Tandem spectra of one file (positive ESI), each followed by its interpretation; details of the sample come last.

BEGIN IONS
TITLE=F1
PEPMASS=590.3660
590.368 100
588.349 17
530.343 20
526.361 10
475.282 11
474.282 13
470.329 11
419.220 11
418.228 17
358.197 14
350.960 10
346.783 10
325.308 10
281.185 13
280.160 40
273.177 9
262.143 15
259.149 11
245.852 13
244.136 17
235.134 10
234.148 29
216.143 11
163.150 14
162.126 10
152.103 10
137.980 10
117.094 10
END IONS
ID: Neutral losses: C2H4O2 to 530.343. Fragments with one fitting formula: 163.150 C12H19+. RT 510 s.

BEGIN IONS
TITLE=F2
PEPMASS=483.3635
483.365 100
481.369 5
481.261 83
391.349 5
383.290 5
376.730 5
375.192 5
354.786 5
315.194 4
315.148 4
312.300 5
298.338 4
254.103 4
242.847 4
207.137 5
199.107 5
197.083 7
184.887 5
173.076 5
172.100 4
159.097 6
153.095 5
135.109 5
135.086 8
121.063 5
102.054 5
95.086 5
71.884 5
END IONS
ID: Fragments with one fitting formula: 102.054 C4H8NO2+, 95.086 C7H11+. RT 562 s.

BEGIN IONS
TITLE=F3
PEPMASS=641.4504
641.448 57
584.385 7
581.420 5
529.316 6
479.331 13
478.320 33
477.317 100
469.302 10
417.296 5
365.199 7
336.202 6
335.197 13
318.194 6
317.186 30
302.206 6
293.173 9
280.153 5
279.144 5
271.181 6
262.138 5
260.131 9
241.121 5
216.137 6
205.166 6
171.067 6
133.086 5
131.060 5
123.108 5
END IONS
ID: Best ion formula, uncertain: C36H62N2NaO6+. Another ion of the same compound would help confirm this. Estimated probability 0.76. RT 567 s.
Assigned peaks: 641.448 precursor; 581.420 C35H58NaO5+ loss of CH4N2O; 469.302 C26H42N2NaO4+; 365.199 C20H29O6+; 205.166 C11H22N2Na+

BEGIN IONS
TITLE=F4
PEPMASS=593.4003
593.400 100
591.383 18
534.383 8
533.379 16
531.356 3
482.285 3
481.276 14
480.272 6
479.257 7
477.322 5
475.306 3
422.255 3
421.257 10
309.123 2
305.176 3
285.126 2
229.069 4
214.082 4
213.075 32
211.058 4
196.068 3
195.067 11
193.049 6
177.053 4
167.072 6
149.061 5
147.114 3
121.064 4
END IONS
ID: Tentatively tris(2-ethylhexyl) 2-acetyloxypropane-1,2,3-tricarboxylate, CCCCC(CC)COC(=O)CC(CC(=O)OCC(CC)CCCC)(OC(C)=O)C(=O)OCC(CC)CCCC (C32H58O8, [M+Na]+). Estimated probability 0.55. RT 587 s.
Assigned peaks: 593.400 precursor; 533.379 C30H54NaO6+ loss of C2H4O2; 481.276 C24H42NaO8+; 479.257 C24H40NaO8+; 477.322 C26H46NaO6+; 475.306 C26H44NaO6+; 421.257 C22H38NaO6+; 195.067 C10H11O4+; 167.072 C9H11O3+; 149.061 C9H9O2+
Chance of each structure for C32H58O8 [M+Na]+: tris(2-ethylhexyl) 2-acetyloxypropane-1,2,3-tricarboxylate, CCCCC(CC)COC(=O)CC(CC(=O)OCC(CC)CCCC)(OC(C)=O)C(=O)OCC(CC)CCCC: 55%; CC(=O)OC(CC(=O)OCCCCCC(C)C)(CC(=O)OCCCCCC(C)C)C(=O)OCCCCCC(C)C: 6%; none of these: 39%

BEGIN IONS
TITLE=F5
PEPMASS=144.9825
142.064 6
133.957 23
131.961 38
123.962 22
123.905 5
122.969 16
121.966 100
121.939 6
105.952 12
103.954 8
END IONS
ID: Reads as inorganic or metal-containing ion. Estimated probability 0.80. RT 697 s.

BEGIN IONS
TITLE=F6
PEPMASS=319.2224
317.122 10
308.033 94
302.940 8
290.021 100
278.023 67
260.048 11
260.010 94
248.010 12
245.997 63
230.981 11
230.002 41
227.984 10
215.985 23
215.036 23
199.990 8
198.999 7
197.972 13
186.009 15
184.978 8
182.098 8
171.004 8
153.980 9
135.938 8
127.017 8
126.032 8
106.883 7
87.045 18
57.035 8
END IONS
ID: Fragments with one fitting formula: 87.045 C4H7O2+, 57.035 C3H5O+. RT 722 s.

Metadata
Source given for the study: environmental samples
Acquired on: maXis
Preparation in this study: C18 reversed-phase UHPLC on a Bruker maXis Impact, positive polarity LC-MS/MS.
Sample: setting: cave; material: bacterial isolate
Data set: Cave Bacteria Metabolic Profiling
